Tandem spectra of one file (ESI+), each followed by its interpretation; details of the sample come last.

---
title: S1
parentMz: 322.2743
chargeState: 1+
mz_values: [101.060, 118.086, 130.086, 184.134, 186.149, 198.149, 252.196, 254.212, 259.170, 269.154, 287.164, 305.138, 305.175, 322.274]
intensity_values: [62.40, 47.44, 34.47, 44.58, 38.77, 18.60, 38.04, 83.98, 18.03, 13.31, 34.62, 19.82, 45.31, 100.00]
Likely formula C20H35NO2 ([M+H]+, ion C20H36NO2+). (p = 0.80). RT = 7.5 min.
Assigned peaks: 101.060 C5H9O2+ | 118.086 C5H12NO2+ | 130.086 C6H12NO2+ | 184.134 C10H18NO2+ | 186.149 C10H20NO2+ | 198.149 C11H20NO2+ | 252.196 C15H26NO2+ loss of C5H10 | 254.212 C15H28NO2+ loss of C5H8 | 322.274 precursor

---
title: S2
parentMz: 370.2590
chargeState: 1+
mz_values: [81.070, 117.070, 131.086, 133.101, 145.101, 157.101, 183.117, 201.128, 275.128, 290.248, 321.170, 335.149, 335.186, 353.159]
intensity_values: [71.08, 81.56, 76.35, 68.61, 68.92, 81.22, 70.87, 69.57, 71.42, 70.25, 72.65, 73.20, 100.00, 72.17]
Tentative composition C20H36NO5+. (p = 0.55). RT = 7.6 min.
Assigned peaks: 81.070 C6H9+ | 117.070 C9H9+ | 131.086 C10H11+ | 133.101 C10H13+ | 145.101 C11H13+ | 157.101 C12H13+ | 183.117 C14H15+ | 201.128 C14H17O+ | 290.248 C19H32NO+ loss of CH4O4

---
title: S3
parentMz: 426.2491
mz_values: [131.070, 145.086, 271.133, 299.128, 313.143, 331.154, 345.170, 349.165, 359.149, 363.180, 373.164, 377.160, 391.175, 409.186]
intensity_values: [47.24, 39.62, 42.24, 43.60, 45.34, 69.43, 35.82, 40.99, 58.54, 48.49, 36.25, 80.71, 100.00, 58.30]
Likely formula C22H32O7 ([M+NH4]+, ion C22H36NO7+). (p = 0.91). RT = 7.7 min.
Assigned peaks: 131.070 C6H11O3+ | 145.086 C7H13O3+ | 313.143 C19H21O4+ | 331.154 C19H23O5+ loss of C3H13NO2 | 345.170 C20H25O5+ loss of C2H11NO2 | 349.165 C19H25O6+ loss of C3H11NO | 363.180 C20H27O6+ loss of C2H9NO

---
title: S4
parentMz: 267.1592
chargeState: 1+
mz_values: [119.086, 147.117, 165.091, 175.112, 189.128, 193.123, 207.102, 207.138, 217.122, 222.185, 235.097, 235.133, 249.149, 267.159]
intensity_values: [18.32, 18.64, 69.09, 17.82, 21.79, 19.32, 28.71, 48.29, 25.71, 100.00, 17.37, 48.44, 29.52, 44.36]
The ion is C15H23O4+. (p = 1.00). RT = 7.7 min.
Assigned peaks: 119.086 C9H11+ | 147.117 C11H15+ | 165.091 C10H13O2+ | 175.112 C12H15O+ loss of C3H8O3 | 189.128 C13H17O+ loss of C2H6O3 | 193.123 C12H17O2+ loss of C3H6O2 | 207.102 C12H15O3+ loss of C3H8O | 207.138 C13H19O2+ loss of C2H4O2 | 217.122 C14H17O2+ loss of CH6O2 | 235.133 C14H19O3+ loss of CH4O | 249.149 C15H21O3+ loss of H2O | 267.159 precursor

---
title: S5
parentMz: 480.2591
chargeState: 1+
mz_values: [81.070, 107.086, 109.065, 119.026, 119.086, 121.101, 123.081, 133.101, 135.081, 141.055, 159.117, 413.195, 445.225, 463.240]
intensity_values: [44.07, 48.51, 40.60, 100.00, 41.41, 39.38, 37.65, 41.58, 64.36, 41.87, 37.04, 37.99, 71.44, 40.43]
Likely formula C25H34O8 ([M+NH4]+, ion C25H38NO8+). (p = 0.93). RT = 8.4 min.
Assigned peaks: 81.070 C6H9+ | 107.086 C8H11+ | 109.065 C7H9O+ | 119.086 C9H11+ | 121.101 C9H13+ | 123.081 C8H11O+ | 133.101 C10H13+ | 135.081 C9H11O+ | 141.055 C7H9O3+ | 159.117 C12H15+ | 413.195 C24H29O6+ loss of CH9NO2

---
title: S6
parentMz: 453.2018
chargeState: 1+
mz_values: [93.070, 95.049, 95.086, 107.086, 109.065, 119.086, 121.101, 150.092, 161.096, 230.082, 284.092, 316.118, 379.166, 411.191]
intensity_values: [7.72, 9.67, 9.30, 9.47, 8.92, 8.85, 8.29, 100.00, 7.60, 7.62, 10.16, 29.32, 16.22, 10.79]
Tentative composition C25H29N2O6+. (p = 0.88). RT = 8.4 min.
Assigned peaks: 93.070 C7H9+ | 95.049 C6H7O+ | 95.086 C7H11+ | 107.086 C8H11+ | 109.065 C7H9O+ | 119.086 C9H11+ | 121.101 C9H13+ | 150.092 C9H12NO+ | 161.096 C11H13O+ | 230.082 C13H12NO3+ | 284.092 C16H14NO4+ | 316.118 C17H18NO5+ | 379.166 C22H23N2O4+ loss of C3H6O2 | 411.191 C23H27N2O5+ loss of C2H2O

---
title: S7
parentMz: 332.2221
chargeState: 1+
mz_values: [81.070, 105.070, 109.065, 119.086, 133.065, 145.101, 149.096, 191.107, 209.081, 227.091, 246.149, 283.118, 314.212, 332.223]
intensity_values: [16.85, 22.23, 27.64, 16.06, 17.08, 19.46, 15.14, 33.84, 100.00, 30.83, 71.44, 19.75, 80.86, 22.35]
The ion is C20H30NO3+. (p = 1.00). RT = 8.5 min.
Assigned peaks: 81.070 C6H9+ | 105.070 C8H9+ | 109.065 C7H9O+ | 119.086 C9H11+ | 133.065 C9H9O+ | 145.101 C11H13+ | 149.096 C10H13O+ | 191.107 C12H15O2+ | 246.149 C15H20NO2+ loss of C5H10O | 314.212 C20H28NO2+ loss of H2O | 332.223 precursor

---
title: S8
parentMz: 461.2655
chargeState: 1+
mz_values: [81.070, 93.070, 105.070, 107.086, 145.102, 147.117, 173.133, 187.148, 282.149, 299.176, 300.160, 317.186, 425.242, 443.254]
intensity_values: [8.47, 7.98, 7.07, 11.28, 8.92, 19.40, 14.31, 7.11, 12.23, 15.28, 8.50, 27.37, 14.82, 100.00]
Losses from the precursor: H2O to 443.254. Candidate ion formulas, none certain: C25H37N2O6+ (score 0.71, explains 95%). If right, neutral C25H36N2O6, [M+H]+. If C25H37N2O6+: fragments: 443.254 C25H35N2O5+, 317.186 C18H25N2O3+, 300.160 C18H22NO3+, 299.176 C18H23N2O2+, 282.149 C18H20NO2+, 187.148 C14H19+, 173.133 C13H17+, 147.117 C11H15+, 145.102 C11H13+, 107.086 C8H11+, 105.070 C8H9+, 93.070 C7H9+, 81.070 C6H9+. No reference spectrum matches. RT = 8.6 min

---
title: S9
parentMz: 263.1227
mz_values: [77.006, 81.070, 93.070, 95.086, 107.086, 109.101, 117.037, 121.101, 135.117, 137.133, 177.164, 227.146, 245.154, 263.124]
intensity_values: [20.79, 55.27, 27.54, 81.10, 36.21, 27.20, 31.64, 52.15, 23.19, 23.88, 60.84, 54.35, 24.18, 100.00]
Losses from the precursor: HCl to 227.146. Fragments with one fitting formula: 137.133 C10H17+, 135.117 C10H15+, 121.101 C9H13+, 109.101 C8H13+, 107.086 C8H11+, 95.086 C7H11+, 93.070 C7H9+, 81.070 C6H9+. No confident formula. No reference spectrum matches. RT = 8.7 min

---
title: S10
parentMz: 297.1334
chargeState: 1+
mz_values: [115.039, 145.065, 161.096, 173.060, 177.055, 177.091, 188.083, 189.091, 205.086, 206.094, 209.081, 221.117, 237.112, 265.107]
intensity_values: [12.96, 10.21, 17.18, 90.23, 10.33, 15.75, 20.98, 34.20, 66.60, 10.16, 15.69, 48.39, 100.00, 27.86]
Likely formula C15H20O6 ([M+H]+, ion C15H21O6+). (p = 0.90). RT = 8.7 min.
Assigned peaks: 115.039 C5H7O3+ | 145.065 C10H9O+ | 161.096 C11H13O+ | 177.055 C10H9O3+ | 177.091 C11H13O2+ | 188.083 C12H12O2+• | 189.091 C12H13O2+ | 205.086 C12H13O3+ loss of C3H8O3 | 206.094 C12H14O3+• | 209.081 C11H13O4+ loss of C4H8O2 | 221.117 C13H17O3+ loss of C2H4O3 | 237.112 C13H17O4+ loss of C2H4O2 | 265.107 C14H17O5+ loss of CH4O

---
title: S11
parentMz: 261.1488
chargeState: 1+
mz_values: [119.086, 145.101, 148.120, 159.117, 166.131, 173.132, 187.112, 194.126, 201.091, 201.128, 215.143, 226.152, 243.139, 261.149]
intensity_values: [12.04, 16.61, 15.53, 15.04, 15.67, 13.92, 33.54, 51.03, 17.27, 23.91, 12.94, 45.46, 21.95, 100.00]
The ion is C16H21O3+. (p = 1.00). RT = 8.7 min.
Assigned peaks: 119.086 C9H11+ | 145.101 C11H13+ | 159.117 C12H15+ | 173.132 C13H17+ loss of C3H4O3 | 187.112 C13H15O+ loss of C3H6O2 | 201.091 C13H13O2+ loss of C3H8O | 201.128 C14H17O+ loss of C2H4O2 | 215.143 C15H19O+ loss of CH2O2 | 243.139 C16H19O2+ loss of H2O | 261.149 precursor

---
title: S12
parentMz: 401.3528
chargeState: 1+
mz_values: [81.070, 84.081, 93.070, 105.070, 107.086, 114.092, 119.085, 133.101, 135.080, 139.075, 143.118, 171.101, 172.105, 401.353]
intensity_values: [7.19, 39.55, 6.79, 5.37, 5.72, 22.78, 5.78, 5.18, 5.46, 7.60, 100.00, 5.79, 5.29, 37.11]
Candidate ion formulas, none certain: C26H45N2O+ (score 0.68, explains 88%). If right, neutral C26H44N2O, [M+H]+. If C26H45N2O+: fragments: 143.118 C7H15N2O+, 135.080 C9H11O+, 133.101 C10H13+, 119.085 C9H11+, 114.092 C6H12NO+, 107.086 C8H11+, 105.070 C8H9+, 93.070 C7H9+, 84.081 C5H10N+, 81.070 C6H9+. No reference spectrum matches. RT = 8.9 min

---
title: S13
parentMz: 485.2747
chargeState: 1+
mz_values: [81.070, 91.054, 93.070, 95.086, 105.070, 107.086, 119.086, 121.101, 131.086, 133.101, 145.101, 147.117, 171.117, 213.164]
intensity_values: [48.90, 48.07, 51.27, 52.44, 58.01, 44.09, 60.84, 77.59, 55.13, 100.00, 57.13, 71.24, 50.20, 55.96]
Tentatively the lipid MGMG 16:4 (C25H40O9, [M+H]+). (p = 0.59). RT = 9.0 min.
Assigned peaks: 81.070 C6H9+ | 91.054 C7H7+ | 93.070 C7H9+ | 95.086 C7H11+ | 105.070 C8H9+ | 107.086 C8H11+ | 119.086 C9H11+ | 121.101 C9H13+ | 131.086 C10H11+ | 133.101 C10H13+ | 145.101 C11H13+ | 147.117 C11H15+ | 171.117 C13H15+ | 213.164 C16H21+

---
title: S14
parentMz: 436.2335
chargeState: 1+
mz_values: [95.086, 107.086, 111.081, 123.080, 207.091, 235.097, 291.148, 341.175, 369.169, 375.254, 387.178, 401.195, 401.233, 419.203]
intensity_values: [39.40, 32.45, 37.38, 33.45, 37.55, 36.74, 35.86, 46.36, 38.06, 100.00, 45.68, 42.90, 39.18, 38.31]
Tentative composition C23H34NO7+. This ion alone may not settle the call. (p = 0.84). RT = 9.0 min.
Assigned peaks: 95.086 C7H11+ | 107.086 C8H11+ | 111.081 C7H11O+ | 123.080 C8H11O+ | 235.097 C13H15O4+ | 341.175 C21H25O4+ loss of C2H9NO3 | 369.169 C22H25O5+ loss of CH9NO2 | 401.195 C23H29O6+ loss of H2O + NH3

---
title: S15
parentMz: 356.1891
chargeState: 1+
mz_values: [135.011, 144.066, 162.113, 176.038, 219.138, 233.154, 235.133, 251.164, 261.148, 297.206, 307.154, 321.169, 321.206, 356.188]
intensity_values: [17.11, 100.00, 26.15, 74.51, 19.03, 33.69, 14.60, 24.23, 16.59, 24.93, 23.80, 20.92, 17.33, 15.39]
Candidate ion formulas, none certain: C18H30NO4S+ (score 0.63, explains 78%). If right, neutral C18H29NO4S, [M+H]+. If C18H30NO4S+: fragments: 297.206 C17H29O4+, 261.148 C16H21O3+, 251.164 C15H23O3+, 235.133 C14H19O3+, 233.154 C15H21O2+, 219.138 C14H19O2+, 176.038 C6H10NO3S+, 162.113 C7H16NO3+, 144.066 C6H10NO3+, 135.011 C4H7O3S+. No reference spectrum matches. RT = 9.1 min

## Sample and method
Source given for the study: Ocean Environmental Samples
Instrument: Q Exactive
Study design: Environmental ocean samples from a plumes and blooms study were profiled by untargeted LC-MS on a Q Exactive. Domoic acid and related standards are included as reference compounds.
Method: Q Exactive LC-MS
Data set: 220420 PlumesBlooms EnvMetabOrbi
Tags: Ocean
Repository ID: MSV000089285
